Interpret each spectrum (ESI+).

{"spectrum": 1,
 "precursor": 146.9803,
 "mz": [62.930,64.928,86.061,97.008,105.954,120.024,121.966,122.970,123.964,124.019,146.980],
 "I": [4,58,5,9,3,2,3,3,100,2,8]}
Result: Reads as inorganic or metal-containing ion. Elutes at 106 s.

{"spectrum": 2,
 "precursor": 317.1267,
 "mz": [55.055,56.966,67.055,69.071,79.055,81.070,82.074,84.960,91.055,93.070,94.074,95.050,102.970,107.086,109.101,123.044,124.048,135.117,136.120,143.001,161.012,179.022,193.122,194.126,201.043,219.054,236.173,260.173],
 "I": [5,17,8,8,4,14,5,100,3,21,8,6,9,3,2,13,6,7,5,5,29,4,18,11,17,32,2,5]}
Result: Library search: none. No confident formula. Low-mass fragments fit 135.117 C10H15+, 123.044 C7H7O2+, 95.050 C6H7O+, 93.070 C7H9+, 81.070 C6H9+. Elutes at 106 s.

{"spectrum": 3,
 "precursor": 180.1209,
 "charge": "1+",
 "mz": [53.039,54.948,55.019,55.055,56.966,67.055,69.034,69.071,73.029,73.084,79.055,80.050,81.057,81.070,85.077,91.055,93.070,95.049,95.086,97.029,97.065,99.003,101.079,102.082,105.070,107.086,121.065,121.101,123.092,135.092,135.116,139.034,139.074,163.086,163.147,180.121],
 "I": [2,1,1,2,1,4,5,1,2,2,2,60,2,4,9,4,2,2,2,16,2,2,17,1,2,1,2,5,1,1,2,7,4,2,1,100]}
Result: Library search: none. No confident formula. Low-mass fragments fit 85.077 C4H9N2+. Elutes at 107 s.

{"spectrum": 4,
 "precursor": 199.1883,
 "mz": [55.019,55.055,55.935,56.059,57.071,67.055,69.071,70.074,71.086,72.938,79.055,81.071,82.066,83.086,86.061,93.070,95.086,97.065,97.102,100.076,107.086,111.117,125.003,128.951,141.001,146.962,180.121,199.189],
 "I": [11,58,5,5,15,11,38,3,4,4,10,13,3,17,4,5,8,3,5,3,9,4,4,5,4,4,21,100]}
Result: The ion is C12H24NO+. The selected precursor is its M+1 isotope peak. Elutes at 108 s.

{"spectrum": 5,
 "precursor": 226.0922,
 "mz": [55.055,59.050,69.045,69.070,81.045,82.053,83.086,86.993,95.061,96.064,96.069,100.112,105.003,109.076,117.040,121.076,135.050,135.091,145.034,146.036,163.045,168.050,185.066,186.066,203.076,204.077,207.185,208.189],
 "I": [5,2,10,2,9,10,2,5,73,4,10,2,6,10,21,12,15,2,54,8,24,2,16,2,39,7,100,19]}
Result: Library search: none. No confident formula. Low-mass fragments fit 95.061 C5H7N2+, 81.045 C4H5N2+. Elutes at 111 s.

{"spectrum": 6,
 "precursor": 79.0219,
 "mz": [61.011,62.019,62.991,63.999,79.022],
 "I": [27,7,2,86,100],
 "ann": ["C2H5S+ (loss of H2O)","","","","precursor"]}
Result: Best ion formula, uncertain: C2H7OS+. Elutes at 111 s.
Structure candidates for C2H6OS [M+H]+, most likely first: Dimethyl sulfoxide, C[S+](C)[O-]: 31%; 2-Mercaptoethanol, OCCS: 4%; something else: 65%

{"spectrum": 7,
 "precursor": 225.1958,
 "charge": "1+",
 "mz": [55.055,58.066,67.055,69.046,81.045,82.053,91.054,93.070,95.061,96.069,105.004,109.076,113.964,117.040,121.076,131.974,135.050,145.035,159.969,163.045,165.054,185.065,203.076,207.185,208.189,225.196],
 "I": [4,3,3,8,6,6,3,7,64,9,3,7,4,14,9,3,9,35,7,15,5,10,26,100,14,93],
 "ann": ["","","","C3H5N2+","C4H5N2+","","","C7H9+","C5H7N2+","","","C6H9N2+","","","C7H9N2+","","","","","","","","","C13H23N2+ (loss of H2O)","","precursor"]}
Result: Best ion formula, uncertain: C13H25N2O+. Elutes at 112 s.
Structure candidates for C13H24N2O [M+H]+, most likely first: 1-(1H-imidazol-2-yl)decan-1-ol, CCCCCCCCCC(O)c1ncc[nH]1: 41%; something else: 59%

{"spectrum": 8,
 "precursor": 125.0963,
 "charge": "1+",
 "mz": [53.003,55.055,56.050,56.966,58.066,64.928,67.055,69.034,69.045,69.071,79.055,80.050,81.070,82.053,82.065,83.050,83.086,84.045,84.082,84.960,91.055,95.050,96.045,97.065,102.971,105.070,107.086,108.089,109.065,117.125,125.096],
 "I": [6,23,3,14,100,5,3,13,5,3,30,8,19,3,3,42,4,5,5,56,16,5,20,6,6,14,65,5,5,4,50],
 "ann": ["C3HO+ (loss of C5H12)","C4H7+ (loss of C4H6O)","","","","","","C4H5O+ (loss of C4H8)","","","C6H7+ (loss of C2H6O)","","C6H9+ (loss of C2H4O)","","","C5H7O+ (loss of C3H6)","","","","","C7H7+ (loss of CH6O)","C6H7O+ (loss of C2H6)","","C6H9O+ (loss of C2H4)","","","C8H11+ (loss of H2O)","","C7H9O+ (loss of CH4)","","precursor"]}
Result: Ion C8H13O+, likely [M+H]+ of C8H12O; structure open. Elutes at 112 s.
Structure candidates for C8H12O [M+H]+, most likely first: 3,6-dimethylcyclohex-3-en-1-one, CC1=CCC(C)C(=O)C1: 9%; 4,5-dimethylcyclohex-3-en-1-one, CC1=CCC(=O)CC1C: 4%; 3,5-Dimethyl-2-cyclohexen-1-one, CC1=CC(=O)CC(C)C1: 3%; something else: 84%

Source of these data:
Source given for the study: Water
Sample: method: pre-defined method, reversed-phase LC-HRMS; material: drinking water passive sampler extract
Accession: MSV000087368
